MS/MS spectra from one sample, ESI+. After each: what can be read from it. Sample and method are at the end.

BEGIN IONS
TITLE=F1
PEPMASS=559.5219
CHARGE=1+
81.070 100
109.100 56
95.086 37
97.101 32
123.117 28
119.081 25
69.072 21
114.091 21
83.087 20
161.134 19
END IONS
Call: Tentatively the lipid FA 18:2 amide (C18H33NO, [2M+H]+). Another ion of the same compound would help confirm this. RT 28.3 min.
Peak assignments: m/z 81.070 C6H9+ | m/z 95.086 C7H11+ | m/z 97.101 C7H13+ | m/z 114.091 C6H12NO+ | m/z 119.081 C4H11N2O2+ | m/z 123.117 C9H15+

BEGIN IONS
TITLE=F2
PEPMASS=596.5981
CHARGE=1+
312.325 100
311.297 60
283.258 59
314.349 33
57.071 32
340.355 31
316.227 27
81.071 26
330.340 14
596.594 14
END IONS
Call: Low-mass fragments fit 81.071 C6H9+, 57.071 C4H9+. RT 29.1 min.

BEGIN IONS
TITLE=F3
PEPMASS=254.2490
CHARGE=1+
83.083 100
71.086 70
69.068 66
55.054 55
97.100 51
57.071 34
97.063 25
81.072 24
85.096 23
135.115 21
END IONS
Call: Low-mass fragments fit 71.086 C5H11+, 57.071 C4H9+, 55.054 C4H7+. RT 27.8 min.

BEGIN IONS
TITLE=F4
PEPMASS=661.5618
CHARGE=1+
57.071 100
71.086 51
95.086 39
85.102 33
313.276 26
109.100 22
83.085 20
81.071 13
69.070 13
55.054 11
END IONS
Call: Tentative composition C38H77O8+. RT 28.4 min.
Peak assignments: m/z 55.054 C4H7+ | m/z 57.071 C4H9+ | m/z 69.070 C5H9+ | m/z 71.086 C5H11+ | m/z 81.071 C6H9+ | m/z 83.085 C6H11+ | m/z 85.102 C6H13+ | m/z 95.086 C7H11+ | m/z 109.100 C8H13+

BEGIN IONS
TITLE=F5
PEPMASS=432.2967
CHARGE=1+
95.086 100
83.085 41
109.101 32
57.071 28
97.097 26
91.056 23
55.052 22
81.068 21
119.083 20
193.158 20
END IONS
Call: Tentative composition C22H42NO7+. RT 28.1 min.
Peak assignments: m/z 57.071 C4H9+ | m/z 83.085 C6H11+ | m/z 95.086 C7H11+ | m/z 109.101 C8H13+ | m/z 193.158 C13H21O+

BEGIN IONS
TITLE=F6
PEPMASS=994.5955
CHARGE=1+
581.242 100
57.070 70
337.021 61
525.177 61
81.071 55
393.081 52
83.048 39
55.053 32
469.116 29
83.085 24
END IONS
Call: Low-mass fragments fit 83.085 C6H11+, 57.070 C4H9+, 55.053 C4H7+. RT 28.5 min.

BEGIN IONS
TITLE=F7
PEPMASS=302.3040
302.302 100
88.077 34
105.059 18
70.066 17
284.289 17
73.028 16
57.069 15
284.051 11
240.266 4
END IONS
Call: Low-mass fragments fit 73.028 C3H5O2+, 57.069 C4H9+. RT 26.2 min.

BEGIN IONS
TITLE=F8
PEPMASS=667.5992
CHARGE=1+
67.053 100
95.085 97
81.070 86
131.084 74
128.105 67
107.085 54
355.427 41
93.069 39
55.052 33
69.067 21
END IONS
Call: Low-mass fragments fit 95.085 C7H11+, 93.069 C7H9+, 81.070 C6H9+. RT 29.1 min.

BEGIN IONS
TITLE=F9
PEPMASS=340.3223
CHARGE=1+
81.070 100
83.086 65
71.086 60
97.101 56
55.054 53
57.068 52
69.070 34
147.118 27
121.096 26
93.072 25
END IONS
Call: Tentatively the lipid FA 21:2 (C21H38O2, [M+NH4]+). RT 28.3 min.
Peak assignments: m/z 55.054 C4H7+ | m/z 69.070 C5H9+ | m/z 71.086 C5H11+ | m/z 81.070 C6H9+ | m/z 83.086 C6H11+ | m/z 97.101 C7H13+

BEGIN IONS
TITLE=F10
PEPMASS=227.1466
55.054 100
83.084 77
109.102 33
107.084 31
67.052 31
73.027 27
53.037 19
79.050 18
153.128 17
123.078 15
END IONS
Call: Low-mass fragments fit 153.128 C10H17O+, 55.054 C4H7+. RT 25.4 min.

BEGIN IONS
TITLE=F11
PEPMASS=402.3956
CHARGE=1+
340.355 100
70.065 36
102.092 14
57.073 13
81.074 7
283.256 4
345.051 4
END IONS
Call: Ranked ion formulas (unconfirmed): C24H52NO3+, score 0.61. If right, neutral C24H51NO3, [M+H]+. Assuming C24H52NO3+: peaks explained: 340.355 C22H46NO+, 102.092 C5H12NO+, 70.065 C4H8N+. RT 29.0 min.

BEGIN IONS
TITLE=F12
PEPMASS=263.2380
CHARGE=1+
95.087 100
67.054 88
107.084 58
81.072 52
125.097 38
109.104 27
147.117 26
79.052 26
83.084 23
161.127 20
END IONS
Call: Ion formula C18H31O+; adduct and structure open. Another ion of the same compound would help confirm this. Some main peaks are unassigned, so the spectrum may be mixed. RT 28.2 min.

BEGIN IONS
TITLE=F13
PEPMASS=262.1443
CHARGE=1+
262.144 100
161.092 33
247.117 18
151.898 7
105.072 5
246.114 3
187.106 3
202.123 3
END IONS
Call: Tentative composition C15H20NO3+. Another ion of the same compound would help confirm this. RT 27.0 min.

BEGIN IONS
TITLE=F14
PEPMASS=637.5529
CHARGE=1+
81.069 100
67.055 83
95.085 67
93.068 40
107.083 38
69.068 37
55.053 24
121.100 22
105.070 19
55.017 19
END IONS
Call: Low-mass fragments fit 105.070 C8H9+, 95.085 C7H11+, 81.069 C6H9+, 67.055 C5H7+, 55.053 C4H7+, 55.017 C3H3O+. RT 28.3 min.

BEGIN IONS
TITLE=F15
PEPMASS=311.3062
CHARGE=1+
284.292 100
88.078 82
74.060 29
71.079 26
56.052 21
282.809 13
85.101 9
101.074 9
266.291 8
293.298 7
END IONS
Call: Ion C19H39N2O+, likely [M+H]+ of C19H38N2O; structure open. Some main peaks are unassigned, so the spectrum may be mixed. RT 29.0 min.

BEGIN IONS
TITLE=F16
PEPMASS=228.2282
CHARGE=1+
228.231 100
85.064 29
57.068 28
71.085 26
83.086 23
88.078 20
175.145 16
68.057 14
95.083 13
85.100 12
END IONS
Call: Unknown. RT 27.8 min.

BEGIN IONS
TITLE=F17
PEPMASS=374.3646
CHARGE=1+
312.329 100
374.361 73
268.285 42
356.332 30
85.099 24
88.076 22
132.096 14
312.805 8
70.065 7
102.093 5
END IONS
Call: Low-mass fragments fit 88.076 C4H10NO+, 70.065 C4H8N+. RT 27.4 min.

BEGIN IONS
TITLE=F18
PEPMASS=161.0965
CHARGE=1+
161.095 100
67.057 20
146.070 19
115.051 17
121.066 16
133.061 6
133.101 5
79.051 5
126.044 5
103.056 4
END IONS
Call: Tentative composition C11H13O+. RT 27.0 min.

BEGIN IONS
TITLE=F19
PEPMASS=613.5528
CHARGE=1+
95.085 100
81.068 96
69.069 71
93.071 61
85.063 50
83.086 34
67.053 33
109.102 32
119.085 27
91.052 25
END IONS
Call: Low-mass fragments fit 109.102 C8H13+, 95.085 C7H11+, 83.086 C6H11+, 69.069 C5H9+. RT 28.6 min.

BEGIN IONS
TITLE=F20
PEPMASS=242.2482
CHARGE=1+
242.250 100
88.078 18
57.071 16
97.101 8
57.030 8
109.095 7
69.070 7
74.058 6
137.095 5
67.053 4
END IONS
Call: Low-mass fragments fit 97.101 C7H13+, 69.070 C5H9+. RT 28.1 min.

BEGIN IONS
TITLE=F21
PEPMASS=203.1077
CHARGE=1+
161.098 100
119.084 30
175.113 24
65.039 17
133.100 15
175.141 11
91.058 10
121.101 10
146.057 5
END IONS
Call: Ion formula C13H15O2+; adduct and structure open. A better scan would help confirm this. Some main peaks are unassigned, so the spectrum may be mixed. RT 27.0 min.

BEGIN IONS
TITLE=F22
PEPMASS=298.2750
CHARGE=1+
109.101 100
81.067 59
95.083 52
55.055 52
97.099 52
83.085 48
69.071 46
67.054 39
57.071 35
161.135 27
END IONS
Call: Tentative composition C18H36NO2+. This spectrum alone may not be enough to confirm it. RT 27.0 min.

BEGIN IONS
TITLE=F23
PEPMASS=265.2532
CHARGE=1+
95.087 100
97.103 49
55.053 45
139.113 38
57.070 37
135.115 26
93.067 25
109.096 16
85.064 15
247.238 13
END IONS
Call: Ion formula C18H33O+; adduct and structure open. RT 29.0 min.

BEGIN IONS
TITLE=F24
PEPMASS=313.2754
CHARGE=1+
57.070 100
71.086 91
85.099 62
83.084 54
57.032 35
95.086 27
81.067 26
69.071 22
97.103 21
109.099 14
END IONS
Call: Ion formula C19H37O3+; adduct and structure open. A better scan would help confirm this. RT 28.5 min.
Peak assignments: m/z 57.070 C4H9+ | m/z 71.086 C5H11+ | m/z 83.084 C6H11+ | m/z 95.086 C7H11+

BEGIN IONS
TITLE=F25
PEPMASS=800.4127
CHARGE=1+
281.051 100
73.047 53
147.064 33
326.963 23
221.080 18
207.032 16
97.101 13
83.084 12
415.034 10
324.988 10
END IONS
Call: Likely siloxane background ion. RT 28.8 min.

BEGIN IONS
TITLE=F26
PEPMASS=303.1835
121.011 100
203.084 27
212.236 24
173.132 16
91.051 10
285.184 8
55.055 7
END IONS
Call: Low-mass fragments fit 173.132 C13H17+, 55.055 C4H7+. RT 27.3 min.

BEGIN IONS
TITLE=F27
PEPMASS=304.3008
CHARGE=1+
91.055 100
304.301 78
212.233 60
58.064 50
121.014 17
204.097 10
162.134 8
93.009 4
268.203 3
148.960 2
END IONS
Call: Tentative composition C21H38N+. A better scan would help confirm this. RT 27.1 min.
Peak assignments: m/z 58.064 C3H8N+ | m/z 91.055 C7H7+ | m/z 304.301 precursor

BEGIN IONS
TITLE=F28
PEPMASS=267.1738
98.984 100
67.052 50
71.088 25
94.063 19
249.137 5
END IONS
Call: Ion C12H28O4P+, likely [M+H]+ of C12H27O4P; structure open. Class: Organic phosphoric acids and derivatives. RT 26.1 min.
Peak assignments: m/z 98.984 H4O4P+
Chance of each structure for C12H27O4P [M+H]+: Tributyl phosphate, CCCCOP(=O)(OCCCC)OCCCC 0.30 | Dodecyl dihydrogen phosphate, CCCCCCCCCCCCOP(=O)(O)O 0.04 | none of these 0.66

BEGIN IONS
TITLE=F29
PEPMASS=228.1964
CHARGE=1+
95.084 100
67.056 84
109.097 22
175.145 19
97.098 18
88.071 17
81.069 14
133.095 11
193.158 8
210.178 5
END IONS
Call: Tentative composition C13H26NO2+. This spectrum alone may not be enough to confirm it. RT 28.6 min.

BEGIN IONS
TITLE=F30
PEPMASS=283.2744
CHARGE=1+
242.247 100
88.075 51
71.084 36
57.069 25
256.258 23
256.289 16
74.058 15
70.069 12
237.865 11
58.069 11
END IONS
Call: Tentative composition C17H35N2O+. RT 28.2 min.
Peak assignments: m/z 57.069 C4H9+ | m/z 88.075 C4H10NO+ | m/z 242.247 C15H32NO+ (loss of C2H3N)

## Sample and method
Mass spectrometer: 6530A Q-TOF LC/MS
Run type: blank
Title: Vibrio cholerae in planktonic and biofilm growth modes exposed to Ag nanoparticles
